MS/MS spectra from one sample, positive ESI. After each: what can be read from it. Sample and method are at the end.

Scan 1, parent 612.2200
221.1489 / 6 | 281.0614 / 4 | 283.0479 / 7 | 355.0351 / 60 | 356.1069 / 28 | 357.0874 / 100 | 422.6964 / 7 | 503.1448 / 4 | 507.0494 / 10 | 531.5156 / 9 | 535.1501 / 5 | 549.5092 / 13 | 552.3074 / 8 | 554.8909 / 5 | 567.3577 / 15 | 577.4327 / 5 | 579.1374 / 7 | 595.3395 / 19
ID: Reads as siloxane background ion. This scan alone may not settle the call. RT = 31.5 min

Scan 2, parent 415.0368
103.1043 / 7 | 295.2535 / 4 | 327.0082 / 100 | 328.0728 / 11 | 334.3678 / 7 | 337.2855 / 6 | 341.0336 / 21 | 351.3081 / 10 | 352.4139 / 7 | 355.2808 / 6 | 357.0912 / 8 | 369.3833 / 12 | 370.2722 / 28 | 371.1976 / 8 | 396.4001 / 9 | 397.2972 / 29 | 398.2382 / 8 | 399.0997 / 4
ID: Reads as inorganic or metal-containing ion. This scan alone may not settle the call. RT = 34.5 min

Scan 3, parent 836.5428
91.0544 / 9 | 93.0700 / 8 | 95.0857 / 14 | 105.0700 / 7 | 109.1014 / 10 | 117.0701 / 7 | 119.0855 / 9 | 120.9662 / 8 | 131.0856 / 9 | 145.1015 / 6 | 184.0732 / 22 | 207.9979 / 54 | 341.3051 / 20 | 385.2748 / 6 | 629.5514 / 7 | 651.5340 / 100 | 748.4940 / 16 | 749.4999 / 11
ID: Tentatively the lipid PS 40:6 (C46H78NO10P, [M+H]+). RT = 38.2 min.
Fragment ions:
  91.0544 = C7H7+
  93.0700 = C7H9+
  95.0857 = C7H11+
  105.0700 = C8H9+
  109.1014 = C8H13+
  117.0701 = C9H9+
  119.0855 = C9H11+
  131.0856 = C10H11+
  145.1015 = C11H13+
  184.0732 = C5H15NO4P+
  341.3051 = C21H41O3+
  385.2748 = C25H37O3+
  629.5514 = C41H73O4+
  748.4940 = C42H71NO8P+ (C4H8O2 lost)

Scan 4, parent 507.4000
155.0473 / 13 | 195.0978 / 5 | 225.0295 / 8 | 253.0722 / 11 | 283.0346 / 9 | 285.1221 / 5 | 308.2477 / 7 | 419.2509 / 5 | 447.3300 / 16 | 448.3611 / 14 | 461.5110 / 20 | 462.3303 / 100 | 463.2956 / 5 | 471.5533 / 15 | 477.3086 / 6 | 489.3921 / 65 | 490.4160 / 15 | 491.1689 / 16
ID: Mass differences fit H2O to 489.3921. Candidate ion formulas, none certain: C26H55N2O7+ (37% of fragment height). The first would be C26H54N2O7 as [M+H]+. If C26H55N2O7+: peaks explained: 489.3921 C26H53N2O6+, 447.3300 C24H47O7+, 195.0978 C6H15N2O5+. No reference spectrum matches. RT = 41.8 min

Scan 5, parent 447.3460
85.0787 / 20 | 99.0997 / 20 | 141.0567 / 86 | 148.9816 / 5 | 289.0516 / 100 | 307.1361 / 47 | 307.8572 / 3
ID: Tentative composition C28H47O4+. This scan alone may not settle the call. Much of the strong signal is not assigned to this ion. RT = 42.0 min

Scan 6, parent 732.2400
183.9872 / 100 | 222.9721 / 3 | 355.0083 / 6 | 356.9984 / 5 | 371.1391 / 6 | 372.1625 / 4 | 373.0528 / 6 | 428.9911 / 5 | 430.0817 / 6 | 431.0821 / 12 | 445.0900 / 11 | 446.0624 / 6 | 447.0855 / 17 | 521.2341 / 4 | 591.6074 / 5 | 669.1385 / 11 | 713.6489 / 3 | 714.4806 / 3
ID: Formula: undetermined. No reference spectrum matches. RT = 36.9 min

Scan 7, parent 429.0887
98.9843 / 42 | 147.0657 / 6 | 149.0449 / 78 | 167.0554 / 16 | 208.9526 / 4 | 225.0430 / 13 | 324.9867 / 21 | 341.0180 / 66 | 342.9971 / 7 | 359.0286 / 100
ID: Reads as siloxane background ion. RT = 34.5 min

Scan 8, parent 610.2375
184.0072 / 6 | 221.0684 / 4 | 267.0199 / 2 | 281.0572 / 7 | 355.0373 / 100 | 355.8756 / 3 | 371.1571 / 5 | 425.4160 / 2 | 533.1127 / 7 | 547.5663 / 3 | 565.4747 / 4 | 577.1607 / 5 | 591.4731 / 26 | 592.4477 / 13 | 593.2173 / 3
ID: Reads as siloxane background ion. This scan alone may not settle the call. RT = 45.2 min

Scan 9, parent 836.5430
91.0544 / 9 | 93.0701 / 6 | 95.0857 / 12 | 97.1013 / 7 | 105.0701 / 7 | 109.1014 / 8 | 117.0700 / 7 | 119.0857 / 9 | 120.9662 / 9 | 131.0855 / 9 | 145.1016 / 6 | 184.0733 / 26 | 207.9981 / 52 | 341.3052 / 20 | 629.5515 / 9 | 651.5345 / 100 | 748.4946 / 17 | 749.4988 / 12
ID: Tentatively the lipid PS 40:6 (C46H78NO10P, [M+H]+). RT = 37.1 min.
Fragment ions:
  91.0544 = C7H7+
  93.0701 = C7H9+
  95.0857 = C7H11+
  97.1013 = C7H13+
  105.0701 = C8H9+
  109.1014 = C8H13+
  117.0700 = C9H9+
  119.0857 = C9H11+
  131.0855 = C10H11+
  145.1016 = C11H13+
  184.0733 = C5H15NO4P+
  341.3052 = C21H41O3+
  629.5515 = C41H73O4+
  748.4946 = C42H71NO8P+ (C4H8O2 lost)

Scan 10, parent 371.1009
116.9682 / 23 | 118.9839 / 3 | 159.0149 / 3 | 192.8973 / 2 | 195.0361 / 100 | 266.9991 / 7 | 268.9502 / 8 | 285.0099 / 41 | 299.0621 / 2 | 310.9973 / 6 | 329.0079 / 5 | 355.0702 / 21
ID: Reads as siloxane background ion. RT = 39.2 min

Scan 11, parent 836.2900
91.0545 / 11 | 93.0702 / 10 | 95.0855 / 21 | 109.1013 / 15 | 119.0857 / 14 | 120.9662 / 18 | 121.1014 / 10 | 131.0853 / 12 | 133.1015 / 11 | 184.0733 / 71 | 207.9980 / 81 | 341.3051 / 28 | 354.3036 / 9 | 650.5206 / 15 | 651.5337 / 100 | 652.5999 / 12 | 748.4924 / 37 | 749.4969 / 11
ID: Low-mass fragments fit 133.1015 C10H13+, 131.0853 C10H11+, 121.1014 C9H13+, 119.0857 C9H11+, 109.1013 C8H13+, 95.0855 C7H11+, 93.0702 C7H9+, 91.0545 C7H7+. Formula: undetermined. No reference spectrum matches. RT = 43.3 min

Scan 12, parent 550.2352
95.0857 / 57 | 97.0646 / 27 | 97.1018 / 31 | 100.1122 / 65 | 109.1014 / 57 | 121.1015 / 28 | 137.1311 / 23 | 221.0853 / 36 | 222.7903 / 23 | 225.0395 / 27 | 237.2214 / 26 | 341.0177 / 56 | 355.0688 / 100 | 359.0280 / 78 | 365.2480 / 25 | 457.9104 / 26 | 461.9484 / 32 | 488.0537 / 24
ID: Reads as siloxane background ion. This scan alone may not settle the call. RT = 34.5 min

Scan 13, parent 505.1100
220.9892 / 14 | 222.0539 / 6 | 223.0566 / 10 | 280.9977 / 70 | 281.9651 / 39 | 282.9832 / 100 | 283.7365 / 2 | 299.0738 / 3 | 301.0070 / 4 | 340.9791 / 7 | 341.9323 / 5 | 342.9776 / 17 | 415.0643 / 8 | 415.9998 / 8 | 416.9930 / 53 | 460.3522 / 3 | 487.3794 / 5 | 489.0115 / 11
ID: Reads as siloxane background ion. This scan alone may not settle the call. RT = 31.4 min

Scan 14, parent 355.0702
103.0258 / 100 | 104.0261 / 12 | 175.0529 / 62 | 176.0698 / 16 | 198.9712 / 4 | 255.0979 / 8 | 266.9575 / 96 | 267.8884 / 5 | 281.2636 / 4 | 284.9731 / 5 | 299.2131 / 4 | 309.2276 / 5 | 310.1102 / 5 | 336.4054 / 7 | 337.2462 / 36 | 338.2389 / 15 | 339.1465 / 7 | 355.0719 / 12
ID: Reads as siloxane background ion. This scan alone may not settle the call. RT = 37.5 min

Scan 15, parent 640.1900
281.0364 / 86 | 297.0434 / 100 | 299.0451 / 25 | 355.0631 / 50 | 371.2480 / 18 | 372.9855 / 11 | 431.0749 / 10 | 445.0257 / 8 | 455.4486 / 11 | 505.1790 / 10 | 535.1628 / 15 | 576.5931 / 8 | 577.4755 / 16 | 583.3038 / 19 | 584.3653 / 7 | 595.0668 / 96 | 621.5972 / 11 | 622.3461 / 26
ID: Reads as siloxane background ion. This scan alone may not settle the call. RT = 39.8 min

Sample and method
Organism or sample type: Mus musculus
Acquired on: LTQ Orbitrap Velos
Method: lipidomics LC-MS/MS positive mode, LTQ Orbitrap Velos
Material: lung
Treatment: mock infection (PBS)
Time: 4 days
Title: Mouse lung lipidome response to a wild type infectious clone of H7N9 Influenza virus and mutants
Keywords: omics, lipidomics, H7N9
MassIVE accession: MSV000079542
